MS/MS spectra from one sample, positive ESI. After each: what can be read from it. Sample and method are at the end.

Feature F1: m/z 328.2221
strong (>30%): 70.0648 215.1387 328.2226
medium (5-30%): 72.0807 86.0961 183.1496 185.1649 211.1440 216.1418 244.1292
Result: Tentatively CCC(C)C(NC(=O)C1CCCN1C(=O)C(N)C(C)C)C(=O)O or a related isomer (C16H29N3O4, [M+H]+). (p = 0.52). Observed at 198 s.
Candidates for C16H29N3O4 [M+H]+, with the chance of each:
Ile-Pro-Val, CCC(C)C(N)C(=O)N1CCCC1C(=O)NC(C(=O)O)C(C)C: 28%
Leu-Pro-Val, CC(C)CC(N)C(=O)N1CCCC1C(=O)NC(C(=O)O)C(C)C: 10%
CCC(C)C(NC(=O)C1CCCN1C(=O)C(N)C(C)C)C(=O)O: 3%
something else: 59%
Peak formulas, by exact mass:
328.2226: C16H30N3O4+ precursor
244.1292: C10H18N3O4+ loss of C6H12
215.1387: C10H19N2O3+ loss of C6H11NO
211.1440: C11H19N2O2+ loss of C5H11NO2
185.1649: C10H21N2O+ loss of C6H9NO3
86.0961: C5H12N+
72.0807: C4H10N+
70.0648: C4H8N+

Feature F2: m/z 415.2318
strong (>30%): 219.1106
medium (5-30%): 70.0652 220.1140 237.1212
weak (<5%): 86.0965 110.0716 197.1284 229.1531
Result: Tentative composition C20H32N4NaO4+. (p = 0.80). Observed at 106 s.
Peak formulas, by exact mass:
86.0965: C5H12N+
70.0652: C4H8N+

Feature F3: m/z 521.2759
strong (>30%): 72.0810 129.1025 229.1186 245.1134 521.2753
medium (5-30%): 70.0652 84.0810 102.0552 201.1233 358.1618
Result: By mass alone: 102.0552 C4H8NO2+, 84.0810 C5H10N+, 72.0810 C4H10N+, 70.0652 C4H8N+. Often a marker: 84.0810 (lysine or pipecolate immonium), 70.0652 (proline immonium); isomers are possible. Observed at 208 s.

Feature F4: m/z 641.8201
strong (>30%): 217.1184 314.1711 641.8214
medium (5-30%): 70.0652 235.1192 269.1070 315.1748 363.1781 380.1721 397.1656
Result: By mass alone: 70.0652 C4H8N+. Observed at 207 s.

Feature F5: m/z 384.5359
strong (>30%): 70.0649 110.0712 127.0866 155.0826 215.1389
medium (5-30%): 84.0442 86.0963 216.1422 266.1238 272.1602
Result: By mass alone: 86.0963 C5H12N+, 70.0649 C4H8N+. Often a marker: 86.0963 (leucine or isoleucine immonium), 70.0649 (proline immonium); isomers are possible. Observed at 173 s.

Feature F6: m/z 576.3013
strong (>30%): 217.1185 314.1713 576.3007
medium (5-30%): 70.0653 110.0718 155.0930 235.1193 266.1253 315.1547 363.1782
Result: By mass alone: 70.0653 C4H8N+. Often a marker: 70.0653 (proline immonium); isomers are possible. Observed at 126 s.

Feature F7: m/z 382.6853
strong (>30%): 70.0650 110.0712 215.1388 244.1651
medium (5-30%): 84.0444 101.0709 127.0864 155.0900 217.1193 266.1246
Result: By mass alone: 101.0709 C4H9N2O+, 70.0650 C4H8N+. Often a marker: 70.0650 (proline immonium); isomers are possible. Observed at 168 s.

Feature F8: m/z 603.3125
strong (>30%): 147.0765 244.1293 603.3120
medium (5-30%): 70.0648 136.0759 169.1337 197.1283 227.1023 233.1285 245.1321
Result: Likely CC(C)C(N)C(=O)N1CCCC1C(=O)NC(Cc1ccc(O)cc1)C(=O)N1CCCC1C(=O)NC(CCC(N)=O)C(=O)O or a close isomer (C29H42N6O8, [M+H]+). Class: Polypeptides. (p = 0.79). Observed at 194 s.
Candidates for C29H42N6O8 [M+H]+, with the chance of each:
CC(C)C(N)C(=O)N1CCCC1C(=O)NC(Cc1ccc(O)cc1)C(=O)N1CCCC1C(=O)NC(CCC(N)=O)C(=O)O: 79%
something else: 21%
Peak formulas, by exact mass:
603.3120: C29H43N6O8+ precursor
244.1293: C10H18N3O4+
233.1285: C13H17N2O2+
197.1283: C10H17N2O2+
169.1337: C9H17N2O+
147.0765: C5H11N2O3+
136.0759: C8H10NO+
70.0648: C4H8N+

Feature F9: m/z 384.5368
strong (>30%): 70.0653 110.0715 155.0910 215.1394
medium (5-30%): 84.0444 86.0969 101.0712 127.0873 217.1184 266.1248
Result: By mass alone: 101.0712 C4H9N2O+, 86.0969 C5H12N+, 70.0653 C4H8N+. Often a marker: 86.0969 (leucine or isoleucine immonium), 70.0653 (proline immonium); isomers are possible. Observed at 113 s.

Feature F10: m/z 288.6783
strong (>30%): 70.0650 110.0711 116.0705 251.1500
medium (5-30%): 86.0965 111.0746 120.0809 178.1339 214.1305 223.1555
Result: By mass alone: 86.0965 C5H12N+, 70.0650 C4H8N+. Often a marker: 86.0965 (leucine or isoleucine immonium), 70.0650 (proline immonium); isomers are possible. Observed at 209 s.

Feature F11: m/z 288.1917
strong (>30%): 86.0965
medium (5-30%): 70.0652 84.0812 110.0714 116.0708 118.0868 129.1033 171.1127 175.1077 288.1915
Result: Tentatively Ile-Gly-Val, CCC(C)C(N)C(=O)NCC(=O)NC(C(=O)O)C(C)C or a related isomer (C13H25N3O4, [M+H]+). Class: Polypeptides. (p = 0.54). Observed at 131 s.
Candidates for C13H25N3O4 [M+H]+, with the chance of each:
Ile-Gly-Val, CCC(C)C(N)C(=O)NCC(=O)NC(C(=O)O)C(C)C: 54%
Leu-Gly-Val, CC(C)CC(N)C(=O)NCC(=O)NC(C(=O)O)C(C)C: 6%
something else: 40%
Peak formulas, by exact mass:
288.1915: C13H26N3O4+ precursor
175.1077: C7H15N2O3+ loss of C6H11NO
171.1127: C8H15N2O2+ loss of C5H11NO2
129.1033: C6H13N2O+ loss of C7H13NO3
118.0868: C5H12NO2+ loss of C8H14N2O2
116.0708: C5H10NO2+ loss of C8H16N2O2
110.0714: C5H8N3+ loss of C8H18O4
86.0965: C5H12N+
84.0812: C5H10N+
70.0652: C4H8N+

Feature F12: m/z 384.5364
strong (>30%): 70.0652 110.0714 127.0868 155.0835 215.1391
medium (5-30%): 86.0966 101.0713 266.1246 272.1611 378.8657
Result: By mass alone: 101.0713 C4H9N2O+, 86.0966 C5H12N+, 70.0652 C4H8N+. Often a marker: 86.0966 (leucine or isoleucine immonium), 70.0652 (proline immonium); isomers are possible. Observed at 141 s.

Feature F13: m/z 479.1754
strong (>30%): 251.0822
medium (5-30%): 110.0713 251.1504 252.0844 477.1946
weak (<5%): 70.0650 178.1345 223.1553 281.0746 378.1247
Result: Tentative composition C20H32N4NaO4S2+. (p = 0.85). Observed at 182 s.
Peak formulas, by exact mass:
110.0713: C5H8N3+
70.0650: C4H8N+

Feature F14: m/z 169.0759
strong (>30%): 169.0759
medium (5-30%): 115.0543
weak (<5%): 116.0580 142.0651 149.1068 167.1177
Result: [M+H]+ of C11H8N2; best candidate, uncertain: Norharman, c1ccc2c(c1)[nH]c1cnccc12. Class: Indoles and derivatives. (p = 0.55). Observed at 173 s.
Candidates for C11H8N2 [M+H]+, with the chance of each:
Norharman, c1ccc2c(c1)[nH]c1cnccc12: 55%
5-Carboline, c1ccc2c(c1)[nH]c1ccncc12: 4%
something else: 41%
Peak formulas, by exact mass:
169.0759: C11H9N2+ precursor
142.0651: C10H8N+ loss of HCN
115.0543: C9H7+ loss of C2H2N2

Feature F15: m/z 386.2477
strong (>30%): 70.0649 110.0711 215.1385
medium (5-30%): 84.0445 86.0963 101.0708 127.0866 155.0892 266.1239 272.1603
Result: C18H33N4O5+; most likely C18H32N4O5 as [M+H]+. No structure assigned. Class: Polypeptides. The selected precursor is its M+1 isotope peak. (p = 0.89). Observed at 167 s.

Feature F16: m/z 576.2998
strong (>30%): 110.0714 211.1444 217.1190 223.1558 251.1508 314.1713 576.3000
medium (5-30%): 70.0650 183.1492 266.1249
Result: By mass alone: 70.0650 C4H8N+. Often a marker: 70.0650 (proline immonium); isomers are possible. Observed at 189 s.

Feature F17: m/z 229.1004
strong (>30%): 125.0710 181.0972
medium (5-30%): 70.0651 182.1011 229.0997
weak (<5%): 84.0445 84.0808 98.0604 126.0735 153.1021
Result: Tentatively cyclo(methionylpropyl), CSCCC1NC(=O)C2CCCN2C1=O or a related isomer (C10H16N2O2S, [M+H]+). (p = 0.60). Observed at 159 s.
Candidates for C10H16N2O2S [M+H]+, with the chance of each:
cyclo(methionylpropyl), CSCCC1NC(=O)C2CCCN2C1=O: 60%
something else: 40%
Peak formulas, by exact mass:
229.0997: C10H17N2O2S+ precursor
181.0972: C9H13N2O2+ loss of CH4S
153.1021: C8H13N2O+ loss of C2H4OS
125.0710: C6H9N2O+ loss of C4H8OS
70.0651: C4H8N+ loss of C6H9NO2S

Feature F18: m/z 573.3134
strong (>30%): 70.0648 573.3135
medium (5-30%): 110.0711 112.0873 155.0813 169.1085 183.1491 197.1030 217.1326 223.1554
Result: Tentatively NC(N)=NCCCC(N)C(=O)NCC(=O)N1CCCC1C(=O)NC(Cc1ccccc1)C(=O)N1CCCC1C(=O)O or a related isomer (C27H40N8O6, [M+H]+). Class: Polypeptides. (p = 0.52). Observed at 209 s.
Peak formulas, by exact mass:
573.3135: C27H41N8O6+ precursor
169.1085: C7H13N4O+
155.0813: C7H11N2O2+
112.0873: C5H10N3+
110.0711: C5H8N3+
70.0648: C4H8N+

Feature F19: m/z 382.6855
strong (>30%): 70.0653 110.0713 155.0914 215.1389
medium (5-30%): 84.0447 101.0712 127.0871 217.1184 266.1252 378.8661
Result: By mass alone: 101.0712 C4H9N2O+, 70.0653 C4H8N+. Often a marker: 70.0653 (proline immonium); isomers are possible. Observed at 139 s.

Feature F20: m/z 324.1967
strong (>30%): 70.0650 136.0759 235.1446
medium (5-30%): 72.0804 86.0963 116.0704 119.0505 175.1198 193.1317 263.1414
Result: By mass alone: 116.0704 C5H10NO2+, 86.0963 C5H12N+, 72.0804 C4H10N+, 70.0650 C4H8N+. Often a marker: 86.0963 (leucine or isoleucine immonium), 70.0650 (proline immonium); isomers are possible. Observed at 177 s.

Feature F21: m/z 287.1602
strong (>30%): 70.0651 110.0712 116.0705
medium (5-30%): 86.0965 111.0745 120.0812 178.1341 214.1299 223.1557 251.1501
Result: C13H23N2O5+; most likely C13H22N2O5 as [M+H]+. No structure assigned. (p = 0.73). Observed at 210 s.
Peak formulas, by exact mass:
120.0812: C8H10N+ loss of C5H13NO5
116.0705: C5H10NO2+ loss of C8H13NO3
86.0965: C5H12N+
70.0651: C4H8N+

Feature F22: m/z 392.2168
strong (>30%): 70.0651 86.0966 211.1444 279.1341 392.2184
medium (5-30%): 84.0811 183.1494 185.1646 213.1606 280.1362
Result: Tentatively Ile-Pro-Tyr, CCC(C)C(N)C(=O)N1CCCC1C(=O)NC(Cc1ccc(O)cc1)C(=O)O or a related isomer (C20H29N3O5, [M+H]+). (p = 0.52). Observed at 206 s.
Candidates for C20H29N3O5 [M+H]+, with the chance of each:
Ile-Pro-Tyr, CCC(C)C(N)C(=O)N1CCCC1C(=O)NC(Cc1ccc(O)cc1)C(=O)O: 29%
Leu-Pro-Tyr, CC(C)CC(N)C(=O)N1CCCC1C(=O)NC(Cc1ccc(O)cc1)C(=O)O: 15%
something else: 56%
Peak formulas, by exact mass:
392.2184: C20H30N3O5+ precursor
279.1341: C14H19N2O4+ loss of C6H11NO
213.1606: C11H21N2O2+ loss of C9H9NO3
211.1444: C11H19N2O2+ loss of C9H11NO3
185.1646: C10H21N2O+
86.0966: C5H12N+
84.0811: C5H10N+
70.0651: C4H8N+

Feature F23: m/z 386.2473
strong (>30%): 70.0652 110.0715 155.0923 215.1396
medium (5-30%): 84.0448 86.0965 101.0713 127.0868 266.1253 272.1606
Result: Tentative composition C18H33N4O5+. The selected precursor is its M+1 isotope peak. (p = 0.64). Observed at 137 s.

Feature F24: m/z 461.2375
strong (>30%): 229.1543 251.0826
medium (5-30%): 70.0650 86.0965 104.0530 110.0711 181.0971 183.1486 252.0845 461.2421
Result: C20H37N4O6S+; most likely C20H36N4O6S as [M+H]+. No structure assigned. Class: Carboxylic acids and derivatives. This scan alone may not settle the call. (p = 0.89). Observed at 179 s.
Candidates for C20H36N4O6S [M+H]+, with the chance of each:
CCC(C)C(NC(=O)C1CCCN1C(=O)C(CCSC)NC(=O)C(N)C(C)O)C(=O)O (in silico): 9%
CSCCC(NC(=O)C(N)C(C)O)C(=O)N1CCCC1C(=O)NC(CC(C)C)C(=O)O (in silico): 4%
something else: 87%
Peak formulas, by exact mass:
461.2421: C20H37N4O6S+ precursor
229.1543: C11H21N2O3+
181.0971: C9H13N2O2+
110.0711: C5H8N3+
104.0530: C4H10NS+
86.0965: C5H12N+
70.0650: C4H8N+

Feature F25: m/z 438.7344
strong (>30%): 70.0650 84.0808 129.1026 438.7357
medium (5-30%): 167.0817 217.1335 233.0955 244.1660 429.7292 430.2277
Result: By mass alone: 84.0808 C5H10N+, 70.0650 C4H8N+. Often a marker: 84.0808 (lysine or pipecolate immonium), 70.0650 (proline immonium); isomers are possible. Observed at 201 s.

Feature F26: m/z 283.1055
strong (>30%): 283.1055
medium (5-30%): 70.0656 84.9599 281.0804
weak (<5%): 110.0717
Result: Composition C14H16N2NaO3+; not identified further. This ion alone may not settle the call. Observed at 117 s.

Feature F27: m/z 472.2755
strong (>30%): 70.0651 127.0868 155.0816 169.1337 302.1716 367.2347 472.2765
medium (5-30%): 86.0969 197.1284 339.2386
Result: C21H38N5O7+; most likely C21H37N5O7 as [M+H]+. No structure assigned. Class: Polypeptides. This scan alone may not settle the call. (p = 0.92). Observed at 186 s.
Candidates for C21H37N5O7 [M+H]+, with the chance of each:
CC(C)CC(N)C(=O)NCC(=O)N1CCCC1C(=O)NC(C(=O)NC(CO)C(=O)O)C(C)C (in silico): 7%
CCC(C)C(N)C(=O)NCC(=O)N1CCCC1C(=O)NC(C(=O)NC(CO)C(=O)O)C(C)C (in silico): 4%
something else: 89%
Peak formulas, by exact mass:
472.2765: C21H38N5O7+ precursor
367.2347: C18H31N4O4+ loss of C3H7NO3
302.1716: C13H24N3O5+ loss of C8H14N2O2
197.1284: C10H17N2O2+
169.1337: C9H17N2O+
155.0816: C7H11N2O2+
127.0868: C6H11N2O+
86.0969: C5H12N+
70.0651: C4H8N+

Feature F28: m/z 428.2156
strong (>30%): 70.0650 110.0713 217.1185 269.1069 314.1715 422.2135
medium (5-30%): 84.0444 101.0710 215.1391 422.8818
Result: By mass alone: 101.0710 C4H9N2O+, 70.0650 C4H8N+. Often a marker: 70.0650 (proline immonium); isomers are possible. Observed at 205 s.

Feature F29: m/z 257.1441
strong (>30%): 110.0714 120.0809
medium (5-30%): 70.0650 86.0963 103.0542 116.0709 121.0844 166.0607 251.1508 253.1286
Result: By mass alone: 86.0963 C5H12N+, 70.0650 C4H8N+. Observed at 205 s.

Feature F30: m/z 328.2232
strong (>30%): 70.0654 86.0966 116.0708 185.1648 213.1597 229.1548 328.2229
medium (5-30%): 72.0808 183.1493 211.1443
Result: C16H30N3O4+; most likely C16H29N3O4 as [M+H]+. No structure assigned. Class: Carboxylic acids and derivatives. (p = 1.00). Observed at 124 s.
Candidates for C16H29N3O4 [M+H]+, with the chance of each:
Val-Leu-Pro, CC(C)CC(NC(=O)C(N)C(C)C)C(=O)N1CCCC1C(=O)O: 10%
Val-Ile-Pro, CCC(C)C(NC(=O)C(N)C(C)C)C(=O)N1CCCC1C(=O)O: 4%
something else: 86%
Peak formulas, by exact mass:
328.2229: C16H30N3O4+ precursor
229.1548: C11H21N2O3+ loss of C5H9NO
213.1597: C11H21N2O2+ loss of C5H9NO2
211.1443: C11H19N2O2+ loss of C5H11NO2
185.1648: C10H21N2O+ loss of C6H9NO3
116.0708: C5H10NO2+
86.0966: C5H12N+
72.0808: C4H10N+
70.0654: C4H8N+

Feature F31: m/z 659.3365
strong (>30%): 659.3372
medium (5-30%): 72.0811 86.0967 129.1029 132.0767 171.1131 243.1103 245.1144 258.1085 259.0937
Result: C27H47N8O11+; most likely C27H46N8O11 as [M+H]+. No structure assigned. (p = 0.76). Observed at 102 s.
Peak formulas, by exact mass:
659.3372: C27H47N8O11+ precursor
171.1131: C8H15N2O2+
132.0767: C4H10N3O2+
129.1029: C6H13N2O+
86.0967: C5H12N+
72.0811: C4H10N+

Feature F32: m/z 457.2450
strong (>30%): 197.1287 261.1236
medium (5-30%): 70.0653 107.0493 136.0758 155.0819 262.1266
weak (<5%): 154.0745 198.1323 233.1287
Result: Tentatively Mabetailiamide, CC(C)C1NC(=O)C2CCCN2C(=O)C(Cc2ccc(O)cc2)NC(=O)C2CCCN2C1=O or a related isomer (C24H32N4O5, [M+H]+). Class: Carboxylic acids and derivatives. (p = 0.60). Observed at 117 s.
Candidates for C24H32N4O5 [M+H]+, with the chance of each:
Mabetailiamide, CC(C)C1NC(=O)C2CCCN2C(=O)C(Cc2ccc(O)cc2)NC(=O)C2CCCN2C1=O: 60%
something else: 40%
Peak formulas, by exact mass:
261.1236: C14H17N2O3+ loss of C10H16N2O2
197.1287: C10H17N2O2+
155.0819: C7H11N2O2+
136.0758: C8H10NO+
107.0493: C7H7O+
70.0653: C4H8N+

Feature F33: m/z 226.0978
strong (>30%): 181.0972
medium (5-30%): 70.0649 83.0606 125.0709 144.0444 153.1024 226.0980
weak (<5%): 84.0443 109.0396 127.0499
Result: Composition C13H12N3O+; not identified further. This scan alone may not settle the call. Much of the strong signal is not assigned to this ion. Observed at 183 s.

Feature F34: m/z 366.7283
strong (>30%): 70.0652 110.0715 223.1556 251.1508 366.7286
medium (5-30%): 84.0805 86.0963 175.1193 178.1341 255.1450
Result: By mass alone: 86.0963 C5H12N+, 84.0805 C5H10N+, 70.0652 C4H8N+. Often a marker: 70.0652 (proline immonium); isomers are possible. Observed at 207 s.

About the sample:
Source: Burkholderia
Acquired on: impact
Run details: strain: Burkholderia cenocepacia J2315; time: 48 h; medium: LB; extract: solid-phase extraction
Dataset: Burkholderia trimethoprim LB
